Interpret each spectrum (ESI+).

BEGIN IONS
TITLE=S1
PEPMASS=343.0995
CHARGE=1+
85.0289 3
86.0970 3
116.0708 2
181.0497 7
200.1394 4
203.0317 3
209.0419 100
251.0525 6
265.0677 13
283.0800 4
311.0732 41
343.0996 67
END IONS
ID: C13H20NaO9+; most likely C13H20O9 as [M+Na]+. No structure assigned. Estimated probability 0.79. Retention time: 2.4 min.
Ranked candidates for C13H20O9 [M+Na]+: COC1OC(CO)C(OC(C)=O)C(OC(C)=O)C1OC(C)=O 0.07; COC1OC(COC(C)=O)C(O)C(OC(C)=O)C1OC(C)=O 0.05; COC1(C(C)=O)OC(CO)C(O)C(O)C1(OC(C)=O)C(C)=O 0.04; none of these 0.84
Peaks: m/z 343.0996 C13H20NaO9+ precursor; m/z 311.0732 C12H16NaO8+; m/z 283.0800 C11H16NaO7+; m/z 265.0677 C11H14NaO6+; m/z 251.0525 C10H12NaO6+; m/z 209.0419 C8H10NaO5+; m/z 181.0497 C9H9O4+

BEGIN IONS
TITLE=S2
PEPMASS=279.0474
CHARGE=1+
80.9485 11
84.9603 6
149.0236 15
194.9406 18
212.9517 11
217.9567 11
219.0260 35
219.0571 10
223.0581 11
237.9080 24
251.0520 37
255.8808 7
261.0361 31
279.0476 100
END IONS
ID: Ion formula probably C11H12NaO7+. This scan alone may not settle the call. Retention time: 2.4 min.

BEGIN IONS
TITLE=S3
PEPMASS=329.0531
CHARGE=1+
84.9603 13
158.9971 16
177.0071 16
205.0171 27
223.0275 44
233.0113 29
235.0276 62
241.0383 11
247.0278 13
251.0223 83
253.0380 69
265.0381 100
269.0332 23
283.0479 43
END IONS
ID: Losses from the precursor: CH2O2 to 283.0479, C2H4O2 to 269.0332, CH2O2 + H2O to 265.0381. Ranked ion formulas (unconfirmed): C12H14N2O7P+ (85% of fragment height); C13H14ClN2O6+ (85% of fragment height). Top candidate: [M+H]+ of C12H13N2O7P. Under C12H14N2O7P+: fragment formulas: 283.0479 C11H12N2O5P+, 269.0332 C10H10N2O5P+, 265.0381 C11H10N2O4P+, 253.0380 C10H10N2O4P+, 251.0223 C10H8N2O4P+, 247.0278 C11H8N2O3P+, 241.0383 C9H10N2O4P+, 235.0276 C10H8N2O3P+, 233.0113 C10H6N2O3P+, 223.0275 C9H8N2O3P+, 177.0071 C4H6N2O4P+. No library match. Retention time: 2.4 min.

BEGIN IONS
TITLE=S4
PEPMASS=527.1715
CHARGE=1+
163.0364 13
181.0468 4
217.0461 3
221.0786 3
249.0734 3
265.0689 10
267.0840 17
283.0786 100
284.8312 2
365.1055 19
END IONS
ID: Ranked ion formulas (unconfirmed): C22H32NaO13+ (87% of fragment height). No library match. Retention time: 2.4 min.

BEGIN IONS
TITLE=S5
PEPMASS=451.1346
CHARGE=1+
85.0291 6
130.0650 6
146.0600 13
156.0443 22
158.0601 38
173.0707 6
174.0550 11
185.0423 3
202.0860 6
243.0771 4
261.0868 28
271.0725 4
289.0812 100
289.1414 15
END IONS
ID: C20H23N2O10+; most likely C20H22N2O10 as [M+H]+. No structure assigned. Retention time: 2.5 min.

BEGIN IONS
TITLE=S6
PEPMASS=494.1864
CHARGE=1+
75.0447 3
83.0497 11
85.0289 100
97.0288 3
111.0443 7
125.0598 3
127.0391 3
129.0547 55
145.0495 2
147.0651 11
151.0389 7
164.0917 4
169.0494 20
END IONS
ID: [M+NH4]+ of C20H28O13; a weak lead is COc1cc(C(=O)O)ccc1OC1OC(CO)C(O)C(O)C1OC1OC(C)C(O)C(O)C1O or something close to it. Class: Tannins. Estimated probability 0.53. Retention time: 2.5 min.
Peaks: m/z 169.0494 C8H9O4+; m/z 164.0917 C6H14NO4+; m/z 151.0389 C8H7O3+; m/z 147.0651 C6H11O4+; m/z 129.0547 C6H9O3+; m/z 111.0443 C6H7O2+; m/z 85.0289 C4H5O2+; m/z 83.0497 C5H7O+

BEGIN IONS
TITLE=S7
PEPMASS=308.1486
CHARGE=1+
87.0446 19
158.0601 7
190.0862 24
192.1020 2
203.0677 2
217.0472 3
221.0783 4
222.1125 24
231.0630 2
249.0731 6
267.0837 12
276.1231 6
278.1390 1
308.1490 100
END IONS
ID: Ion formula C16H22NO5+; adduct and structure open. This scan alone may not settle the call. Estimated probability 0.97. Retention time: 2.5 min.
Peaks: m/z 308.1490 C16H22NO5+ precursor; m/z 278.1390 C15H20NO4+; m/z 276.1231 C15H18NO4+; m/z 222.1125 C12H16NO3+; m/z 192.1020 C11H14NO2+; m/z 190.0862 C11H12NO2+; m/z 158.0601 C10H8NO+; m/z 87.0446 C4H7O2+

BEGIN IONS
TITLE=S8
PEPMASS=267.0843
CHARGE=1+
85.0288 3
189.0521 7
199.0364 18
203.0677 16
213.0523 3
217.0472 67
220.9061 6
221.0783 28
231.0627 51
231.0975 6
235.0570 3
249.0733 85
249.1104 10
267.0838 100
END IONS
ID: Ion formula probably C11H16NaO6+. This ion alone may not settle the call. Estimated probability 0.72. Retention time: 2.5 min.
Peaks: m/z 267.0838 C11H16NaO6+ precursor; m/z 249.0733 C11H14NaO5+; m/z 221.0783 C10H14NaO4+; m/z 203.0677 C10H12NaO3+; m/z 189.0521 C9H10NaO3+

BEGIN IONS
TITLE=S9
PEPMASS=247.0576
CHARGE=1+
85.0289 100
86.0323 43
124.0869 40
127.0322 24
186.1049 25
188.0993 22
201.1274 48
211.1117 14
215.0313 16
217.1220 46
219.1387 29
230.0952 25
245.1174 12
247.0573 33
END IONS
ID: Ion formula probably C11H12NaO5+. This ion alone may not settle the call. Much of the strong signal is not assigned to this ion. Retention time: 2.5 min.

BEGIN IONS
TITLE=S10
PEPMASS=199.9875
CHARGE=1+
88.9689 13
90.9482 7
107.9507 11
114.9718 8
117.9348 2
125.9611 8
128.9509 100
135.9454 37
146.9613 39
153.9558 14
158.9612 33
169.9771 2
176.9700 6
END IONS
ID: Reads as inorganic or metal-containing ion. Estimated probability 0.80. Retention time: 2.5 min.

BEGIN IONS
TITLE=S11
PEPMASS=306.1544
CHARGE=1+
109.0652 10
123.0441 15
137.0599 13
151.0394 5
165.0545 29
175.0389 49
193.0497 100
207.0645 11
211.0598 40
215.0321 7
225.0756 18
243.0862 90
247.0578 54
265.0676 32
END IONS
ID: C13H24NO7+; most likely C13H20O7 as [M+NH4]+. No structure assigned. Estimated probability 0.85. Retention time: 2.5 min.
Peaks: m/z 243.0862 C11H15O6+; m/z 225.0756 C11H13O5+; m/z 211.0598 C10H11O5+; m/z 207.0645 C11H11O4+; m/z 193.0497 C10H9O4+; m/z 175.0389 C10H7O3+; m/z 165.0545 C9H9O3+; m/z 151.0394 C8H7O3+; m/z 137.0599 C8H9O2+; m/z 123.0441 C7H7O2+; m/z 109.0652 C7H9O+

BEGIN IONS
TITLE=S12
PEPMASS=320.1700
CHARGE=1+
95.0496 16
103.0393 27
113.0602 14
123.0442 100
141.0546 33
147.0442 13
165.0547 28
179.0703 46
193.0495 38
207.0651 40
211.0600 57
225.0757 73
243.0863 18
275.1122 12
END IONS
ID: C14H26NO7+; most likely C14H22O7 as [M+NH4]+. No structure assigned. Estimated probability 0.78. Retention time: 2.5 min.
Peaks: m/z 275.1122 C12H19O7+; m/z 243.0863 C11H15O6+; m/z 225.0757 C11H13O5+; m/z 207.0651 C11H11O4+; m/z 165.0547 C9H9O3+; m/z 147.0442 C9H7O2+; m/z 141.0546 C7H9O3+; m/z 123.0442 C7H7O2+; m/z 113.0602 C6H9O2+; m/z 103.0393 C4H7O3+; m/z 95.0496 C6H7O+

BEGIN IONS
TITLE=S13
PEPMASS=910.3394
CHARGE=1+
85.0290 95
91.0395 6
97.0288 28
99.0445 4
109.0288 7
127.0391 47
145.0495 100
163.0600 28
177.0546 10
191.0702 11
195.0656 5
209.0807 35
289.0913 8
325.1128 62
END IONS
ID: C35H60NO26+; most likely C35H56O26 as [M+NH4]+. No structure assigned. Estimated probability 0.73. Retention time: 2.6 min.
Peaks: m/z 325.1128 C12H21O10+; m/z 289.0913 C12H17O8+; m/z 209.0807 C11H13O4+; m/z 195.0656 C10H11O4+; m/z 191.0702 C11H11O3+; m/z 177.0546 C10H9O3+; m/z 163.0600 C6H11O5+; m/z 145.0495 C6H9O4+; m/z 127.0391 C6H7O3+; m/z 109.0288 C6H5O2+; m/z 97.0288 C5H5O2+; m/z 91.0395 C3H7O3+; m/z 85.0290 C4H5O2+

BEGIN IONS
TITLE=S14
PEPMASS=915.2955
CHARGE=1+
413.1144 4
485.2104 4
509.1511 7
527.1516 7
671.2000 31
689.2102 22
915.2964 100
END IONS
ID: Ion formula probably C35H56NaO26+. This ion alone may not settle the call. Estimated probability 0.78. Retention time: 2.6 min.
Peaks: m/z 915.2964 C35H56NaO26+ precursor; m/z 689.2102 C24H42NaO21+; m/z 671.2000 C24H40NaO20+; m/z 509.1511 C20H29O15+

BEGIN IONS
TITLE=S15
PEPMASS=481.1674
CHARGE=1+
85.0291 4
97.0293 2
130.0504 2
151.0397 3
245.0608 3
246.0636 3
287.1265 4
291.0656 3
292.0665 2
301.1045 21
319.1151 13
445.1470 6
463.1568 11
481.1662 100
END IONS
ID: C21H30NaO11+; most likely C21H30O11 as [M+Na]+. No structure assigned. This scan alone may not settle the call. Estimated probability 0.90. Retention time: 2.6 min.
Peaks: m/z 481.1662 C21H30NaO11+ precursor; m/z 463.1568 C21H28NaO10+; m/z 319.1151 C15H20NaO6+; m/z 301.1045 C15H18NaO5+; m/z 287.1265 C15H20NaO4+; m/z 245.0608 C17H9O2+; m/z 151.0397 C8H7O3+; m/z 97.0293 C5H5O2+; m/z 85.0291 C4H5O2+

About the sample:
Organism or sample type: Stachytarpheta cayennensis
Acquired on: Q Exactive
Material: plant
Method: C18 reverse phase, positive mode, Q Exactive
Extract: methanol-water (4:1)
Latitude and longitude as deposited: 21.63 N, 158.04 W
Title: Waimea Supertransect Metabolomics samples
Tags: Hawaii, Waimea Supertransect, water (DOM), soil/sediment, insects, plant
